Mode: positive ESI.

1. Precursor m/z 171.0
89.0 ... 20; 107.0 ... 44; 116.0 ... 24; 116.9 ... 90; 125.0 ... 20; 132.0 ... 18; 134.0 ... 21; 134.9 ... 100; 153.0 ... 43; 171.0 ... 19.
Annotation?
Likely inorganic or metal-containing ion. Elutes at 89 s.

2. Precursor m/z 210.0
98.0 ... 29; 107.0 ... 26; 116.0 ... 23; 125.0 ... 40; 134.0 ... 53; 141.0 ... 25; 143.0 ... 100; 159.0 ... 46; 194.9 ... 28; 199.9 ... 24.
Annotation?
Likely inorganic or metal-containing ion. Elutes at 89 s.

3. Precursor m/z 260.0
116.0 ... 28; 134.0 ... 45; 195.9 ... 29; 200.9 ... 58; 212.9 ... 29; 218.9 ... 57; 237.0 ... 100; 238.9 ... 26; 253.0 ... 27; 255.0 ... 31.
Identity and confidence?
Likely inorganic or metal-containing ion. Elutes at 89 s.

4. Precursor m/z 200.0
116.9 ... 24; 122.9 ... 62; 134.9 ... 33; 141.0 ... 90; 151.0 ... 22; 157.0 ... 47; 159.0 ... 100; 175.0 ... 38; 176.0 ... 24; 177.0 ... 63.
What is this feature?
Likely inorganic or metal-containing ion. Elutes at 90 s.

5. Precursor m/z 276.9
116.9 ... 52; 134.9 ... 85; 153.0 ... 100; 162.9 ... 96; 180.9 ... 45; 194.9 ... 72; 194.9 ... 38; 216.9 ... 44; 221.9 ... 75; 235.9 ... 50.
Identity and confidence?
Likely inorganic or metal-containing ion. Elutes at 91 s.

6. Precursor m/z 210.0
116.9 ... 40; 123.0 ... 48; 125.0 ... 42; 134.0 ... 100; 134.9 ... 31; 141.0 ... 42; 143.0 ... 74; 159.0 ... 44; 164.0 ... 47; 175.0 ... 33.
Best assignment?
Likely inorganic or metal-containing ion. Elutes at 91 s.

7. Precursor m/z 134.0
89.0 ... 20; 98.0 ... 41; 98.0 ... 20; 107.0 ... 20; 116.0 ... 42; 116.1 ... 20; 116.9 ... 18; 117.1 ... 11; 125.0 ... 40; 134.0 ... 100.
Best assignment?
Likely inorganic or metal-containing ion. Elutes at 94 s.

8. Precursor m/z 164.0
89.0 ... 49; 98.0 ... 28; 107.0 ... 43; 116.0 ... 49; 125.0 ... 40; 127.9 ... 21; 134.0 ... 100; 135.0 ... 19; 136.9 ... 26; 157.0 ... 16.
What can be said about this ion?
Likely inorganic or metal-containing ion. Elutes at 95 s.

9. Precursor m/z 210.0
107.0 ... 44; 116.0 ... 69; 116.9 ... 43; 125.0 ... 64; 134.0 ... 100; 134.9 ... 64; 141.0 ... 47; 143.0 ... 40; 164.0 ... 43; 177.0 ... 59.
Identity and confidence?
Likely inorganic or metal-containing ion. Elutes at 95 s.

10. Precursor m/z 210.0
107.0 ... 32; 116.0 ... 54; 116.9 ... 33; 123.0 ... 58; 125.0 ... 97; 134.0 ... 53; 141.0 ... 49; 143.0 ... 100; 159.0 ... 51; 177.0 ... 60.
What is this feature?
Likely inorganic or metal-containing ion. Elutes at 97 s.

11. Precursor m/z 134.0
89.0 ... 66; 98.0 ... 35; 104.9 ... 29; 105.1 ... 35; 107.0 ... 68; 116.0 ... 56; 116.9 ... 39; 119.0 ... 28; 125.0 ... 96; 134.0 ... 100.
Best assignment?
Likely inorganic or metal-containing ion. Elutes at 97 s.

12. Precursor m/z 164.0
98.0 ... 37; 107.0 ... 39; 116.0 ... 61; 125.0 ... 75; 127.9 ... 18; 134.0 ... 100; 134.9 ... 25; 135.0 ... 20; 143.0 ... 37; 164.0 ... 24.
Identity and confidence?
Likely inorganic or metal-containing ion. Elutes at 97 s.

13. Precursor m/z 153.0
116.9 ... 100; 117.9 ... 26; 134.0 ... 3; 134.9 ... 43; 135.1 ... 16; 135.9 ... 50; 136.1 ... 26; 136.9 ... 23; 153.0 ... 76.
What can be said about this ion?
Ion formula probably C3H6BrO2+. This scan alone may not settle the call. Elutes at 99 s.
Chance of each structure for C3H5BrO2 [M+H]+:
2-bromo-3-methyloxiran-2-ol, CC1OC1(O)Br, p=0.12
2-bromopropanoic acid, CC(Br)C(=O)O, p=0.04
something else, p=0.84

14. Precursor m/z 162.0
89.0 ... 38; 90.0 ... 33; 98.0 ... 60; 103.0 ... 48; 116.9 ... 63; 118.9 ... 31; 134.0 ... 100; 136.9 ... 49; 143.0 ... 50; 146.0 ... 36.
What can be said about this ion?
Likely inorganic or metal-containing ion. Elutes at 99 s.

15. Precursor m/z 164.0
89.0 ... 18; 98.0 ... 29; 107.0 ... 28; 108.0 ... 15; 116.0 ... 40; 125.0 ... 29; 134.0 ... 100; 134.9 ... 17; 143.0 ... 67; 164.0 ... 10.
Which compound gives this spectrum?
Likely inorganic or metal-containing ion. Elutes at 100 s.

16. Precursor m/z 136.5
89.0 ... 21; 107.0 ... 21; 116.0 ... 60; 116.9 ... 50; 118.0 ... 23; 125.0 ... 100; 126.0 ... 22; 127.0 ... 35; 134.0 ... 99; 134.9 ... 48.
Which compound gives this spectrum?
Likely inorganic or metal-containing ion. Elutes at 101 s.

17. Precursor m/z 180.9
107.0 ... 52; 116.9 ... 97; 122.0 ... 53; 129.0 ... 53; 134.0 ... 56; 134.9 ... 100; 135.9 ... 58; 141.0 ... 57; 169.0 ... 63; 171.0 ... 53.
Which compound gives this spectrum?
Likely inorganic or metal-containing ion. Elutes at 101 s.

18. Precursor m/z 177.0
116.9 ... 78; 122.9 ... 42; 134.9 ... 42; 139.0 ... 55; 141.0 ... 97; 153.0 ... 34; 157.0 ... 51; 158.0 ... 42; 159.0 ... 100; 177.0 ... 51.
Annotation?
Likely inorganic or metal-containing ion. Elutes at 103 s.

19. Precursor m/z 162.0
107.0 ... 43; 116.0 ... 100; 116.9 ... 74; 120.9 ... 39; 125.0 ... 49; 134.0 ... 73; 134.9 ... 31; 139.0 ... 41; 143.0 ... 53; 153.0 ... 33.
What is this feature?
Likely inorganic or metal-containing ion. Elutes at 104 s.

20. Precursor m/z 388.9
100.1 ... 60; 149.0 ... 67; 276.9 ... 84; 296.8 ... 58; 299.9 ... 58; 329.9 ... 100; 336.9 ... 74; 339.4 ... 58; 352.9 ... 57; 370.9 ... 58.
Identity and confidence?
Likely inorganic or metal-containing ion. Elutes at 105 s.

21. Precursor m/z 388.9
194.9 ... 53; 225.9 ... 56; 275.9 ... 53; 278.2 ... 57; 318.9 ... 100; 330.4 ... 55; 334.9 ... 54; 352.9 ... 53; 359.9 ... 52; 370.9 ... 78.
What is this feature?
Likely inorganic or metal-containing ion. Elutes at 106 s.

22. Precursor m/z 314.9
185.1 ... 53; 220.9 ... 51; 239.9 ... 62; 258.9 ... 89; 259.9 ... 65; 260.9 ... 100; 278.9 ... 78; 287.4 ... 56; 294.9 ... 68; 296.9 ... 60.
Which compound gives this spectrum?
Likely inorganic or metal-containing ion. Elutes at 106 s.

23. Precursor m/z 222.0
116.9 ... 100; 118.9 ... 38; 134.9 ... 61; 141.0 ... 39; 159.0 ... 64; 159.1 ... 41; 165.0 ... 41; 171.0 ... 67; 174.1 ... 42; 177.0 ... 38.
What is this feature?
Likely inorganic or metal-containing ion. Elutes at 108 s.

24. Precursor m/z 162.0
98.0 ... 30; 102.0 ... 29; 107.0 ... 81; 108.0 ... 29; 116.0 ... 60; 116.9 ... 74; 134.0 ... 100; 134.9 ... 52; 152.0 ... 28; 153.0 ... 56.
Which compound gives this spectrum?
Likely inorganic or metal-containing ion. Elutes at 108 s.

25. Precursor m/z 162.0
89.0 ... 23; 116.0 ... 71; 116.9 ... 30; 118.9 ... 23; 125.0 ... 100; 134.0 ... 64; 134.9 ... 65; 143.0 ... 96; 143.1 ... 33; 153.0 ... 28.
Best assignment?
Likely inorganic or metal-containing ion. Elutes at 110 s.

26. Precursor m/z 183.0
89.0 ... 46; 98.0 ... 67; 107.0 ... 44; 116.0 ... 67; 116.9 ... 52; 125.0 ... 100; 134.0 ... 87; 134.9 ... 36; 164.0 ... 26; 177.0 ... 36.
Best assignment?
Likely inorganic or metal-containing ion. Elutes at 112 s.

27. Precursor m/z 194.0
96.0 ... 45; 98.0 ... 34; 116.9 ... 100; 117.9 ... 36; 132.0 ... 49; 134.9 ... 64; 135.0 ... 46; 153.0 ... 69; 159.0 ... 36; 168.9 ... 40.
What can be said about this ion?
Likely inorganic or metal-containing ion. Elutes at 112 s.

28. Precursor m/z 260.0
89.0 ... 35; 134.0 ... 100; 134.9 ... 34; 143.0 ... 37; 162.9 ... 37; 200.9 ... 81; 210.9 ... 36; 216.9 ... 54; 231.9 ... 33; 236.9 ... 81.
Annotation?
Likely inorganic or metal-containing ion. Elutes at 113 s.

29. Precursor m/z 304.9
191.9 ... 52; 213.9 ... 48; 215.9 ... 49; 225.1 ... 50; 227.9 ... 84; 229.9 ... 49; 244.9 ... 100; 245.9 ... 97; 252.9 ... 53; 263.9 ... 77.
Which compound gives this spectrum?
Likely inorganic or metal-containing ion. Elutes at 116 s.

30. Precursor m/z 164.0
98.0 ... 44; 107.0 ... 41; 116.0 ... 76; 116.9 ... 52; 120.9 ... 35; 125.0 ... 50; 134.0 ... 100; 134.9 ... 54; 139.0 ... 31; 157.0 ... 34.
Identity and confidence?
Likely inorganic or metal-containing ion. Elutes at 117 s.

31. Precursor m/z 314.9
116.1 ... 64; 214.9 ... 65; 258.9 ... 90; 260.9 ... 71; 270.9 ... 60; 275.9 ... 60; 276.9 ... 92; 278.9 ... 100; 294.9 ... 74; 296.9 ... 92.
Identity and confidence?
Likely inorganic or metal-containing ion. Elutes at 118 s.

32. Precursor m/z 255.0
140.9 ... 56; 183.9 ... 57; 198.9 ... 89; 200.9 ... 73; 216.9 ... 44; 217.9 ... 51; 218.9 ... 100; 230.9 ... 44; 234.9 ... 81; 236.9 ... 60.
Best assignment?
Likely inorganic or metal-containing ion. Elutes at 118 s.

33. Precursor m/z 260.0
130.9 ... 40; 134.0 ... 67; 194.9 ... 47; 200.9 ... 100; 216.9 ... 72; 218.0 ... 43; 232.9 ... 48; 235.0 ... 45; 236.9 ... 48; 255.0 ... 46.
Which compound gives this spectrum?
Likely inorganic or metal-containing ion. Elutes at 119 s.

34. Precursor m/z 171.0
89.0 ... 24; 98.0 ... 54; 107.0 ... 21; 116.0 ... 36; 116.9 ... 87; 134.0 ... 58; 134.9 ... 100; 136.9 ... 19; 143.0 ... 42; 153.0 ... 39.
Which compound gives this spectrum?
Likely inorganic or metal-containing ion. Elutes at 119 s.
